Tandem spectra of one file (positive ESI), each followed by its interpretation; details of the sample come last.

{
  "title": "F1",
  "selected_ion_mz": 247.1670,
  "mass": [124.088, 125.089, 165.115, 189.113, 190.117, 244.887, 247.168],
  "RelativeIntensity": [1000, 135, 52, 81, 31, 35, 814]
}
Ion formula C12H19N6+; adduct and structure open. This scan alone may not settle the call. Retention time: 598 s.
Peak assignments: 124.088 C6H10N3+; 189.113 C10H13N4+; 247.168 C12H19N6+ precursor

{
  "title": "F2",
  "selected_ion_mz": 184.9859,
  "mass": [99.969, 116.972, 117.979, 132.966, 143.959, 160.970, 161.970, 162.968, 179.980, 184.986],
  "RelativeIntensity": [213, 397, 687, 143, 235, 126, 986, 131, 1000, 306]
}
Likely inorganic or metal-containing ion. Retention time: 598 s.

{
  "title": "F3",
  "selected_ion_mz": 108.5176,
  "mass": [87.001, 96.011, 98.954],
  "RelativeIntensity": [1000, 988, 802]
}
Likely inorganic or metal-containing ion. This scan alone may not settle the call. Retention time: 599 s.

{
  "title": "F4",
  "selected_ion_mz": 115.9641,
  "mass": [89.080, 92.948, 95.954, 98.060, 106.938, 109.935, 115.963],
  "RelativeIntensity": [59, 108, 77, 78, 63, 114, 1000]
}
Likely inorganic or metal-containing ion. This scan alone may not settle the call. Retention time: 598 s.

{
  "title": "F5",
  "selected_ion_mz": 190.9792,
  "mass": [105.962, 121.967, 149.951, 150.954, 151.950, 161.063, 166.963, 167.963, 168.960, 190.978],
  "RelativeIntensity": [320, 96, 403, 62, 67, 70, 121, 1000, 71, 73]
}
Likely inorganic or metal-containing ion. Retention time: 600 s.

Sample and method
Mass spectrometer: maXis
Sample metadata: run type: blank
Study: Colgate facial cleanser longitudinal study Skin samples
Keywords: Facial cleanser, skin, temporal
